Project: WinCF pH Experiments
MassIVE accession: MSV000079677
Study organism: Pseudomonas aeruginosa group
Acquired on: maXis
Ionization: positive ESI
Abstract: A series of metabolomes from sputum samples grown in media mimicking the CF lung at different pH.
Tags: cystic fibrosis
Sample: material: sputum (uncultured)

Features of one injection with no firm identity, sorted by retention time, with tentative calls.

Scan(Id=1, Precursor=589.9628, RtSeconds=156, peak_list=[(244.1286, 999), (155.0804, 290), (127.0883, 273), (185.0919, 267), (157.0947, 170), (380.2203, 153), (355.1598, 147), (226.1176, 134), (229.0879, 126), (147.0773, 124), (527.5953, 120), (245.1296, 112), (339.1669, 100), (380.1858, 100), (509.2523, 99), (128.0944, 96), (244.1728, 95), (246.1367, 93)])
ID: Formula: undetermined. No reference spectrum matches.

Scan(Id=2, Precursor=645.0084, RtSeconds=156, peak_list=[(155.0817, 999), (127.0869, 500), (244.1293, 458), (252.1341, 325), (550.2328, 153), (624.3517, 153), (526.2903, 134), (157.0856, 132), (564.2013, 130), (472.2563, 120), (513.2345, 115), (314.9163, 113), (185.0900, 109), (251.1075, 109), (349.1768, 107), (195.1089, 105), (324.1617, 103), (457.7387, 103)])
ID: Low-mass fragments fit 127.0869 C6H11N2O+. Formula: undetermined. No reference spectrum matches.

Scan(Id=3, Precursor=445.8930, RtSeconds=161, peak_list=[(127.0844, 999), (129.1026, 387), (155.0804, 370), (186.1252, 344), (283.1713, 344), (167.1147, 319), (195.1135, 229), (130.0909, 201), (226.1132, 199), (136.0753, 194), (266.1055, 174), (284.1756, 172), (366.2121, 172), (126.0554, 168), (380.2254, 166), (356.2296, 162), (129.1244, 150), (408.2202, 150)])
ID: Low-mass fragments fit 129.1026 C6H13N2O+, 126.0554 C6H8NO2+. Formula: undetermined. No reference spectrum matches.

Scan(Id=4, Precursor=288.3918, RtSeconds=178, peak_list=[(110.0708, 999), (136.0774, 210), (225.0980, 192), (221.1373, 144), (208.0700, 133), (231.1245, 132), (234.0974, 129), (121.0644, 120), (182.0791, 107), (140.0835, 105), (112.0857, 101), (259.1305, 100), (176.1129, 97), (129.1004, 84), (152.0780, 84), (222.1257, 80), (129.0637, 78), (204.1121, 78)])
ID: Formula: undetermined. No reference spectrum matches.

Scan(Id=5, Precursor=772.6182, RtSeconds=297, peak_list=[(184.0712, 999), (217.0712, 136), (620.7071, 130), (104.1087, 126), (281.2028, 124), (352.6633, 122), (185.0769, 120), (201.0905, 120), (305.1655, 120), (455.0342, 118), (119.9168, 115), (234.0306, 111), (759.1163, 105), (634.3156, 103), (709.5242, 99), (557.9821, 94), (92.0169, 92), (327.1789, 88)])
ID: Tentative composition C44H87NO7P+.

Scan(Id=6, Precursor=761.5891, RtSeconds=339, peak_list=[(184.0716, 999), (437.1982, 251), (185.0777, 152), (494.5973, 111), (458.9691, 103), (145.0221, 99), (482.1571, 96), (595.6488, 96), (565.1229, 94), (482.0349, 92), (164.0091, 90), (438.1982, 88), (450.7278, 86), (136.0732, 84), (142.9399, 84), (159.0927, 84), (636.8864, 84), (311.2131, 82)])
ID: Tentative composition C42H83NO8P+. What was isolated is the M+1 isotope of that ion. Estimated probability 0.58.

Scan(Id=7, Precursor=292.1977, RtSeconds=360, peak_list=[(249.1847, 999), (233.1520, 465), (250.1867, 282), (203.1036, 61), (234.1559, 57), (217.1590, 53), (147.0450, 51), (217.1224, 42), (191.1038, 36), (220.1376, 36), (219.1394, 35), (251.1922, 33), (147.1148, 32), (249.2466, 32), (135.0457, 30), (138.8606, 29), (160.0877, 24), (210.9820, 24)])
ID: Tentative composition C18H27O3+. What was isolated is the M+1 isotope of that ion. Estimated probability 0.62.

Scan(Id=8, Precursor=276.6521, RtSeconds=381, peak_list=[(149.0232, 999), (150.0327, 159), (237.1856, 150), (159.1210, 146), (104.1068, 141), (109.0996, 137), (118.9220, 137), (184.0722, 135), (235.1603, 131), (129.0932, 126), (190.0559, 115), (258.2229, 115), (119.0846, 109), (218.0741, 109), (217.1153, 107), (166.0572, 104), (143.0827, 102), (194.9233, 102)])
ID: Formula: undetermined. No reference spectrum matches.

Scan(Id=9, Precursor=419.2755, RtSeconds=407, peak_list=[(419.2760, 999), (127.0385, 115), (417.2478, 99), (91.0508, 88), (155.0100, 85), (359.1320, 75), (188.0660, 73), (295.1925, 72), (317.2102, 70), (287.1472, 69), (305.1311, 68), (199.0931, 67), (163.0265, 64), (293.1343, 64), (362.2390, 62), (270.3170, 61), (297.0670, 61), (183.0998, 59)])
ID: Tentative composition C23H40NaO5+. This ion alone may not settle the call.

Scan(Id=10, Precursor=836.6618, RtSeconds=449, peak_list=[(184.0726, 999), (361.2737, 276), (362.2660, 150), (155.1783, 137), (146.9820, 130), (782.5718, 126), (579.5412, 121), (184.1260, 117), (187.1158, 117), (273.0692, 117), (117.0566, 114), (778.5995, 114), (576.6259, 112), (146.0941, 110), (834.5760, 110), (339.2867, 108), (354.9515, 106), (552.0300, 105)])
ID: Low-mass fragments fit 155.1783 C11H23+. Formula: undetermined. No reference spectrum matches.

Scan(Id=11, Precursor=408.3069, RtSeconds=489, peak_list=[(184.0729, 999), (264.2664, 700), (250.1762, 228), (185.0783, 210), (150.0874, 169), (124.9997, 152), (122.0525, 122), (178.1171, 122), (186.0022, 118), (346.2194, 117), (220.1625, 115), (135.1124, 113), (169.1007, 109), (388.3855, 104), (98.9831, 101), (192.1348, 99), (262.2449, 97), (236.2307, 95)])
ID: Low-mass fragments fit 169.1007 C13H13+, 135.1124 C5H15N2O2+. Formula: undetermined. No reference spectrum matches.

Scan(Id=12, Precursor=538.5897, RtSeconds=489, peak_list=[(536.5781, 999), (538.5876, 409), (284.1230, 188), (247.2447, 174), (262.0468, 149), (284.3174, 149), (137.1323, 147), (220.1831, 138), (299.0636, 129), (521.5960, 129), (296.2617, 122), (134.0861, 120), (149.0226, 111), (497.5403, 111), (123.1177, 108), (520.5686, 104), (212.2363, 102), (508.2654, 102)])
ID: Low-mass fragments fit 137.1323 C10H17+, 123.1177 C9H15+. Candidate ion formulas, none certain: C36H76NO+ (score 0.15, explains 31%). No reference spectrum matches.

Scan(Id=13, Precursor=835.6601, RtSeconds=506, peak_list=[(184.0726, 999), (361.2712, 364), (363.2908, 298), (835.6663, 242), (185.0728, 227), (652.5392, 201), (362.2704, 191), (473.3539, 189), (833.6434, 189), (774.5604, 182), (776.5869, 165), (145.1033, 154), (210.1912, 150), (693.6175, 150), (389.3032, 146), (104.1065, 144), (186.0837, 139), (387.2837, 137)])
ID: Mass differences fit C3H9N to 776.5869. Low-mass fragments fit 104.1065 C5H14NO+. Formula: undetermined. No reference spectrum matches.

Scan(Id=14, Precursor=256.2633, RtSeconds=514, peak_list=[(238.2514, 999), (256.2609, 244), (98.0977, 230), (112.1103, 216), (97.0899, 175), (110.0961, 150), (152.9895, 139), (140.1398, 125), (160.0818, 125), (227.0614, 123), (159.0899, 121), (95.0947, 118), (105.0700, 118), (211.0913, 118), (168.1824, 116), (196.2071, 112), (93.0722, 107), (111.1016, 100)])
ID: Likely formula C16H33NO ([M+H]+, ion C16H34NO+).

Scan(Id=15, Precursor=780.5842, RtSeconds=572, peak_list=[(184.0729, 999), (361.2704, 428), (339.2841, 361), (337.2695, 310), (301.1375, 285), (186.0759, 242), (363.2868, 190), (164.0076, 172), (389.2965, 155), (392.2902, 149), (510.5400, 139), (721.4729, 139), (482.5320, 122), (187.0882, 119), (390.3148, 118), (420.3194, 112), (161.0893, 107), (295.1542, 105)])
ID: Formula: undetermined. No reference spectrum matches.
